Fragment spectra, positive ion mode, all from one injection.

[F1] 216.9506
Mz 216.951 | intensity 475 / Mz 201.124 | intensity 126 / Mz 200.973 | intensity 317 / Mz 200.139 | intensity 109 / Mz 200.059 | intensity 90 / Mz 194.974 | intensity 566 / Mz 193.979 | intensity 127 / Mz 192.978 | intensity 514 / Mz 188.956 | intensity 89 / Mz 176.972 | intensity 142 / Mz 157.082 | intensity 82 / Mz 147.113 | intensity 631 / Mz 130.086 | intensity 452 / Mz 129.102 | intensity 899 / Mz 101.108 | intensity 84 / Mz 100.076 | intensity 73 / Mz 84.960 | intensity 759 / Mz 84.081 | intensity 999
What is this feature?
No confident formula. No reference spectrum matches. RT 12 s.

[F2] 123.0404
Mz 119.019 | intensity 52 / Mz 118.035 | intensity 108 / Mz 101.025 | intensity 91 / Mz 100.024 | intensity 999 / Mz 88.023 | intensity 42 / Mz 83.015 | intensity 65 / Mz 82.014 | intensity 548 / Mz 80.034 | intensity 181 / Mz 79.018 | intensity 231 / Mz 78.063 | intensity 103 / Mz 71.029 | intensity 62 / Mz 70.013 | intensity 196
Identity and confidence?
Neutral losses: HNCO to 80.034. No confident formula. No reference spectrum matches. RT 13 s.

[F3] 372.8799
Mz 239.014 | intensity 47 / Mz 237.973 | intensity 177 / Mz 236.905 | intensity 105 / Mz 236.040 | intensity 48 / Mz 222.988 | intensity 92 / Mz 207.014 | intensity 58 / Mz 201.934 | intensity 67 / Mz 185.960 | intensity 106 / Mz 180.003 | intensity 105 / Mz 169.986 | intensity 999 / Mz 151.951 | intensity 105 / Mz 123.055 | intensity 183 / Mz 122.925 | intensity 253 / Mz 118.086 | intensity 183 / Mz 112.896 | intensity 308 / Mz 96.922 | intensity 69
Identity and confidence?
Reads as inorganic or metal-containing ion. (p = 0.65). RT 14 s.

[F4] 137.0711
Mz 137.071 | intensity 999 | label precursor / Mz 121.040 | intensity 15 | label C6H5N2O+ loss of CH4 / Mz 119.035 | intensity 9 / Mz 110.060 | intensity 15 | label C6H8NO+ loss of HCN / Mz 110.035 | intensity 5 / Mz 96.044 | intensity 7 | label C5H6NO+ loss of C2H3N / Mz 94.065 | intensity 49 | label C6H8N+ loss of HNCO / Mz 94.040 | intensity 6
Best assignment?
[M]+ of C7H9N2O, probably 1-Methylnicotinamide, C[n+]1cccc(C(N)=O)c1. Class: Pyridines and derivatives. (p = 0.82). RT 14 s.
Structure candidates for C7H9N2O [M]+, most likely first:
  1-Methylnicotinamide, C[n+]1cccc(C(N)=O)c1 (0.82)
  something else (0.18)

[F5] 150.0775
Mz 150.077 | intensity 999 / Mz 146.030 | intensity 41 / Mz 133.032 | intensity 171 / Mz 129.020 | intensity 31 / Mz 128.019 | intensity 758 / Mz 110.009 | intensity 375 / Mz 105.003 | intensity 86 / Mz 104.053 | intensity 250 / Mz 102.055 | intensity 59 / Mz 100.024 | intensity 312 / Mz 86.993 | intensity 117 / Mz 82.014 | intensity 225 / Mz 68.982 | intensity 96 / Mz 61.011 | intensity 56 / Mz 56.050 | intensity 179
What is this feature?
Best ion formula, uncertain: C6H8N5+. May be an in-source fragment. Some main peaks are unassigned, so the spectrum may be mixed. RT 17 s.

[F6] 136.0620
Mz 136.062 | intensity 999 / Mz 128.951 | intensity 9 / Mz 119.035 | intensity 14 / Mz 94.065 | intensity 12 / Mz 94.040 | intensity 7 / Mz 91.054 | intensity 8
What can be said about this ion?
The ion is C5H6N5+. RT 18 s.

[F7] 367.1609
Mz 367.161 | intensity 82 | label precursor / Mz 254.161 | intensity 122 / Mz 236.970 | intensity 81 / Mz 236.123 | intensity 121 / Mz 236.009 | intensity 51 / Mz 235.119 | intensity 999 | label C11H15N4O2+ / Mz 192.981 | intensity 91 / Mz 127.087 | intensity 46 | label C6H11N2O+ / Mz 110.071 | intensity 49 | label C5H8N3+ / Mz 70.065 | intensity 49 | label C4H8N+
Annotation?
Best ion formula, uncertain: C16H23N4O6+. (p = 0.72). RT 22 s.

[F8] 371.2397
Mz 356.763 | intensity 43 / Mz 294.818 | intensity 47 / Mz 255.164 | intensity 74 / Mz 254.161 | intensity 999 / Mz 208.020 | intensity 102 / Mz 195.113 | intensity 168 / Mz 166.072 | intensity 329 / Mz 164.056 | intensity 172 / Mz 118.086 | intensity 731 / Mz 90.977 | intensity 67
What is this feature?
Tentative formulas, best first: C16H31N6O4+ 0.51. The first would be C16H30N6O4 as [M+H]+. Under C16H31N6O4+: peaks explained: 254.161 C11H20N5O2+, 195.113 C10H15N2O2+, 166.072 C6H8N5O+, 164.056 C6H6N5O+, 118.086 C5H12NO2+. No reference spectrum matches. RT 26 s.

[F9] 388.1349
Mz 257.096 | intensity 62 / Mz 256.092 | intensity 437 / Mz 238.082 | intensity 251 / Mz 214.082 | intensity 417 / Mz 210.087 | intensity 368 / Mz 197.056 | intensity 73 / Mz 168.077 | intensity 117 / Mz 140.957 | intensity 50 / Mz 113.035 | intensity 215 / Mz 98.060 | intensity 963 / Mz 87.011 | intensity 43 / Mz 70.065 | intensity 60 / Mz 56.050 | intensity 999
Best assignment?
Neutral losses: C5H8O4 to 256.092. Tentative formulas, best first: C15H22N3O9+ 0.72. The first would be C15H21N3O9 as [M+H]+. Under C15H22N3O9+: peaks explained: 256.092 C10H14N3O5+, 238.082 C10H12N3O4+, 214.082 C8H12N3O4+, 210.087 C9H12N3O3+, 197.056 C8H9N2O4+, 168.077 C7H10N3O2+, 113.035 C4H5N2O2+, 98.060 C5H8NO+, 70.065 C4H8N+, 56.050 C3H6N+. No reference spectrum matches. RT 33 s.

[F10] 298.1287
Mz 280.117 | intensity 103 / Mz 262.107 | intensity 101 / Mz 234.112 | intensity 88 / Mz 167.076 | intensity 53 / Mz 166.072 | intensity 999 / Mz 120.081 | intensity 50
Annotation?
The ion is C14H20NO6+. This scan alone may not settle the call. RT 34 s.

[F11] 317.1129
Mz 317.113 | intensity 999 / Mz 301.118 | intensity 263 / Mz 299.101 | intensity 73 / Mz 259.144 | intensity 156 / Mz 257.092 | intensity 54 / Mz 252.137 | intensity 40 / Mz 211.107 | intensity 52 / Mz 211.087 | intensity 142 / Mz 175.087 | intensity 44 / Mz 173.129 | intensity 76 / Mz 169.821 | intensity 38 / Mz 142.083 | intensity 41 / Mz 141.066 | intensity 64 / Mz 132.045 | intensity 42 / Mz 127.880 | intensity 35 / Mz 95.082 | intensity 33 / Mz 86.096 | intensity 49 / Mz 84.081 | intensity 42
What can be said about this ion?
Neutral losses: C2H4O2 to 257.092. Small ions: 173.129 C8H17N2O2+, 141.066 C6H9N2O2+, 86.096 C5H12N+, 84.081 C5H10N+. Often a marker: 86.096 (leucine or isoleucine immonium), 84.081 (lysine or pipecolate immonium); isomers are possible. No confident formula. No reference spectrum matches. RT 48 s.

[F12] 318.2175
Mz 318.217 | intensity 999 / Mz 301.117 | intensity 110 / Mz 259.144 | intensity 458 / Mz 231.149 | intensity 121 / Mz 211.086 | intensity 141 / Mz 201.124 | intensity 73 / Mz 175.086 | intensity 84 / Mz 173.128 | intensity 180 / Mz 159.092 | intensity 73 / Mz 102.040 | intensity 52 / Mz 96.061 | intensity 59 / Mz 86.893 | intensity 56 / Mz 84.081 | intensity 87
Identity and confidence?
Neutral losses: C3H9N to 259.144. Small ions: 173.128 C8H17N2O2+, 159.092 C10H11N2+, 84.081 C5H10N+. Often a marker: 159.092 (tryptophan immonium), 84.081 (lysine or pipecolate immonium); isomers are possible. Tentative formulas, best first: C18H28N3O2+ 0.50. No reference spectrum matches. RT 50 s.

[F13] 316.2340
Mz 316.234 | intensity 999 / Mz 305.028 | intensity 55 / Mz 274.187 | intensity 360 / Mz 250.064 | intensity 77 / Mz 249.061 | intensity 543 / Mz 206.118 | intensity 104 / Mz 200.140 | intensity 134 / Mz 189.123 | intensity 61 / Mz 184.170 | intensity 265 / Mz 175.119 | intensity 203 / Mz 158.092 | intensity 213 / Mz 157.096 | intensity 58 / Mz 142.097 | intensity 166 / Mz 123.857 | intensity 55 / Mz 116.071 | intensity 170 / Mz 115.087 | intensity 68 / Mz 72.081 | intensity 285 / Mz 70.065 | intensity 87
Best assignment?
Neutral losses: C3H6 to 274.187. Small ions: 158.092 C6H12N3O2+, 142.097 C6H12N3O+, 116.071 C5H10NO2+, 115.087 C5H11N2O+, 72.081 C4H10N+, 70.065 C4H8N+. Often a marker: 70.065 (proline immonium); isomers are possible. No confident formula. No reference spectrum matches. RT 64 s.

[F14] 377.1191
Mz 327.141 | intensity 71 / Mz 317.788 | intensity 77 / Mz 184.061 | intensity 340 | label C8H10NO4+ / Mz 167.839 | intensity 67 / Mz 167.053 | intensity 177 / Mz 166.050 | intensity 999 | label C8H8NO3+ / Mz 134.863 | intensity 74 / Mz 106.142 | intensity 64 / Mz 91.890 | intensity 67 / Mz 91.048 | intensity 67 / Mz 72.081 | intensity 126 | label C4H10N+ / Mz 57.928 | intensity 58
What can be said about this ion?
Best ion formula, uncertain: C14H21N2O10+. (p = 0.82). RT 67 s.

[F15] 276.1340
Mz 260.112 | intensity 102 / Mz 259.107 | intensity 676 | label C14H15N2O3+ loss of NH3 / Mz 235.870 | intensity 77 / Mz 213.922 | intensity 123 / Mz 200.130 | intensity 55 / Mz 170.060 | intensity 211 | label C11H8NO+ / Mz 160.095 | intensity 77 / Mz 159.092 | intensity 999 | label C10H11N2+ / Mz 155.158 | intensity 60 / Mz 151.828 | intensity 54 / Mz 145.085 | intensity 85 / Mz 144.081 | intensity 522 | label C10H10N+ / Mz 132.081 | intensity 382 | label C9H10N+ / Mz 130.065 | intensity 216 | label C9H8N+ / Mz 115.079 | intensity 58 / Mz 90.977 | intensity 88 / Mz 88.039 | intensity 84 | label C3H6NO2+ / Mz 84.960 | intensity 56
What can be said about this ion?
[M+H]+ of C14H17N3O3; probably tryptophylalanine, CC(NC(=O)C(N)Cc1c[nH]c2ccccc12)C(=O)O or a near isomer. Class: Carboxylic acids and derivatives. (p = 0.74). RT 74 s.
Structure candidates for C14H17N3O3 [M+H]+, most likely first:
  tryptophylalanine, CC(NC(=O)C(N)Cc1c[nH]c2ccccc12)C(=O)O (0.74)
  something else (0.26)

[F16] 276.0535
Mz 276.053 | intensity 246 | label precursor / Mz 259.106 | intensity 78 / Mz 231.113 | intensity 61 / Mz 216.033 | intensity 51 | label C8H10NO4S+ loss of C2H4O2 / Mz 195.085 | intensity 82 / Mz 194.081 | intensity 999 | label C10H12NO3+ loss of H2O3S / Mz 166.086 | intensity 93 | label C9H12NO2+ / Mz 153.074 | intensity 47 / Mz 152.071 | intensity 945 | label C8H10NO2+ / Mz 136.076 | intensity 94 | label C8H10NO+ / Mz 122.097 | intensity 47 | label C8H12N+ / Mz 120.081 | intensity 155 | label C8H10N+ / Mz 90.977 | intensity 61
Which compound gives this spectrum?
Best ion formula, uncertain: C10H14NO6S+. (p = 0.53). RT 79 s.

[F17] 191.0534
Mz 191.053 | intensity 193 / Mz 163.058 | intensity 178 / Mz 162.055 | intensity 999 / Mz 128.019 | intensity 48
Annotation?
Tentatively Kynurenic acid, O=C(O)c1cc(=O)c2ccccc2[nH]1 (C10H7NO3, [M+H]+). Class: Quinolines and derivatives. What was isolated is the M+1 isotope of that ion. (p = 0.51). RT 95 s.

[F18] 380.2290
Mz 380.229 | intensity 999 | label precursor / Mz 368.303 | intensity 81 / Mz 338.183 | intensity 288 | label C15H24N5O4+ loss of C3H6 / Mz 271.973 | intensity 78 / Mz 221.104 | intensity 74 | label C10H13N4O2+ / Mz 206.092 | intensity 238 | label C10H12N3O2+ / Mz 175.119 | intensity 203 | label C6H15N4O2+ / Mz 158.118 | intensity 71 | label C8H16NO2+ / Mz 158.093 | intensity 262 | label C6H12N3O2+ / Mz 137.079 | intensity 100 / Mz 136.076 | intensity 713 | label C8H10NO+ / Mz 125.163 | intensity 73 / Mz 116.071 | intensity 228 | label C5H10NO2+ / Mz 104.869 | intensity 64 / Mz 103.085 | intensity 74 / Mz 70.065 | intensity 72 | label C4H8N+
Which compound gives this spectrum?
Best ion formula, uncertain: C18H30N5O4+. (p = 0.58). RT 116 s.

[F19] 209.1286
Mz 209.128 | intensity 82 | label precursor / Mz 182.137 | intensity 110 / Mz 181.134 | intensity 960 | label C10H17N2O+ loss of CO / Mz 163.123 | intensity 76 | label C10H15N2+ loss of CH2O2 / Mz 154.142 | intensity 97 / Mz 153.139 | intensity 999 | label C9H17N2+ loss of C2O2 / Mz 125.071 | intensity 46 | label C6H9N2O+ loss of C5H8O / Mz 124.112 | intensity 172 | label C8H14N+ loss of C3H3NO2 / Mz 114.055 | intensity 62 | label C5H8NO2+ loss of C6H9N / Mz 113.071 | intensity 536 | label C5H9N2O+ loss of C6H8O / Mz 84.960 | intensity 41 / Mz 69.070 | intensity 201 | label C5H9+
Best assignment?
Best ion formula, uncertain: C11H17N2O2+. (p = 0.83). RT 138 s.

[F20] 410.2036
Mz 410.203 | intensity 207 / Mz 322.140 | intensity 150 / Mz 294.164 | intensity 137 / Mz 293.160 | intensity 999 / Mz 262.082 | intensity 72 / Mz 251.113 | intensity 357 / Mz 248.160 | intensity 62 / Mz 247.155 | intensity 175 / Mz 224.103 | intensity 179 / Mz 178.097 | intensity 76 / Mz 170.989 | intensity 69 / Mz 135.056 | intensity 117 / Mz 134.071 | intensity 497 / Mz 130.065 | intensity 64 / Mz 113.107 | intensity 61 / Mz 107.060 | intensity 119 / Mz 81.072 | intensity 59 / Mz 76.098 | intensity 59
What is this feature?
Small ions: 134.071 C7H8N3+, 130.065 C9H8N+, 107.060 C6H7N2+. Tentative formulas, best first: C18H28N5O6+ 0.08. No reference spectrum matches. RT 143 s.

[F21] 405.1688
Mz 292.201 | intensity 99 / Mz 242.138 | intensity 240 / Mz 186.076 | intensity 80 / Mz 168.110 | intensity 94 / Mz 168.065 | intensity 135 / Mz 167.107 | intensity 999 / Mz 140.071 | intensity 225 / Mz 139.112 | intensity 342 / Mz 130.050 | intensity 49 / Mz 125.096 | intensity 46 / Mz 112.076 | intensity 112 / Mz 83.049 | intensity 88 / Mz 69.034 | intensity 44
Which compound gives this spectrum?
Small ions: 168.065 C8H10NO3+, 140.071 C7H10NO2+, 139.112 C9H15O+, 112.076 C6H10NO+, 83.049 C5H7O+. Tentative formulas, best first: C17H29N2O7S+ 0.24. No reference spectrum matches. RT 159 s.

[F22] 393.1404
Mz 393.140 | intensity 950 | label precursor / Mz 378.130 | intensity 76 / Mz 375.129 | intensity 76 | label C17H19N4O6+ loss of H2O / Mz 335.123 | intensity 79 | label C16H19N2O6+ loss of CH2N2O / Mz 291.134 | intensity 54 | label C15H19N2O4+ / Mz 260.086 | intensity 137 / Mz 259.082 | intensity 999 | label C12H11N4O3+ / Mz 232.072 | intensity 60 | label C11H10N3O3+ / Mz 175.087 | intensity 52 | label C10H11N2O+ / Mz 150.027 | intensity 125 / Mz 149.023 | intensity 239 | label C8H5O3+ / Mz 147.092 | intensity 53 | label C9H11N2+ / Mz 117.055 | intensity 48 | label C5H9O3+ / Mz 99.044 | intensity 129 | label C5H7O2+ / Mz 71.049 | intensity 63 | label C4H7O+ / Mz 69.034 | intensity 210 | label C4H5O+ / Mz 61.029 | intensity 57 | label C2H5O2+ / Mz 57.034 | intensity 99 | label C3H5O+
What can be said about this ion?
Ion C17H21N4O7+, likely [M+H]+ of C17H20N4O7; structure open. Class: Pteridines and derivatives. (p = 0.88). RT 160 s.
Structure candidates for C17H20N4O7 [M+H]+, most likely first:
  Cc1cc2nc3c(=O)[nH]c(=O)nc-3n(CC(O)C(O)C(O)CO)c2cc1CO (0.19)
  Riboflavol, Cc1cc2nc3c(=O)n(O)c(=O)nc-3n(CC(O)C(O)C(O)CO)c2cc1C (0.16)
  Cc1cc2c(nc3c(=O)[nH]c(=O)nc-3n2CC(O)C(O)C(O)CO)c(O)c1C (in silico) (0.09)
  Cc1cc2c(cc1C)[n+]([O-])c1c(=O)[nH]c(=O)nc-1n2CC(O)C(O)C(O)CO (0.05)
  Cc1cc2nc3c(=O)[nH]c(=O)nc-3n(CC(O)C(O)C(O)CO)c2c(O)c1C (in silico) (0.04)
  something else (0.47)

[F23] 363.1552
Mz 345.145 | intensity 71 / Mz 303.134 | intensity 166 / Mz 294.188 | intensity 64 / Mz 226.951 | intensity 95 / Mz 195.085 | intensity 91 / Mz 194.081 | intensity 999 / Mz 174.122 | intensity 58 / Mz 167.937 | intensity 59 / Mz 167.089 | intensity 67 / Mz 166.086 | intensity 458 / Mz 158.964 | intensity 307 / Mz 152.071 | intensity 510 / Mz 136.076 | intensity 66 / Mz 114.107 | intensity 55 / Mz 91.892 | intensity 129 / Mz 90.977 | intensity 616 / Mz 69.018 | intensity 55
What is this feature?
Neutral losses: C2H4O2 to 303.134. Small ions: 152.071 C8H10NO2+, 136.076 C8H10NO+. No confident formula. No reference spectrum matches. RT 164 s.

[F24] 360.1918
Mz 360.192 | intensity 43 | label precursor / Mz 273.122 | intensity 57 / Mz 245.128 | intensity 249 | label C14H17N2O2+ / Mz 217.133 | intensity 432 | label C13H17N2O+ / Mz 214.127 | intensity 60 / Mz 213.123 | intensity 674 | label C10H17N2O3+ / Mz 157.133 | intensity 46 | label C8H17N2O+ / Mz 130.050 | intensity 41 | label C5H8NO3+ / Mz 121.084 | intensity 69 / Mz 120.081 | intensity 436 | label C8H10N+ / Mz 116.071 | intensity 144 | label C5H10NO2+ / Mz 98.060 | intensity 52 | label C5H8NO+ / Mz 71.069 | intensity 55 / Mz 70.065 | intensity 999 | label C4H8N+
What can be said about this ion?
[M+H]+ of C19H25N3O4; probably Phe-Pro-Pro, NC(Cc1ccccc1)C(=O)N1CCCC1C(=O)N1CCCC1C(=O)O or a near isomer. Class: Polypeptides. (p = 0.73). RT 166 s.
Structure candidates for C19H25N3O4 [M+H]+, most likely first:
  Phe-Pro-Pro, NC(Cc1ccccc1)C(=O)N1CCCC1C(=O)N1CCCC1C(=O)O (0.73)
  something else (0.27)

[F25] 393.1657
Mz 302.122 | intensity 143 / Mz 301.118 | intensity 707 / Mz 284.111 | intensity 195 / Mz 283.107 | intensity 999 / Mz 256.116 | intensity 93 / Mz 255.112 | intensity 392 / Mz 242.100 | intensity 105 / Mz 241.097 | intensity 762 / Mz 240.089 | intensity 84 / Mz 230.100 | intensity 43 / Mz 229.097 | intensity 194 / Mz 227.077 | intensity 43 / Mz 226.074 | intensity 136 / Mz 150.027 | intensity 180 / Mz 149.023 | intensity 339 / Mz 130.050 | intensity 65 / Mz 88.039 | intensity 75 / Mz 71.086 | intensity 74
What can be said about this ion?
Small ions: 130.050 C5H8NO3+, 88.039 C3H6NO2+, 71.086 C5H11+. No confident formula. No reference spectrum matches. RT 177 s.

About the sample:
Sample origin: Mus sp.
Instrument: Q Exactive
Material: large intestine lumen contents
Data set: Mice GI lumen contents
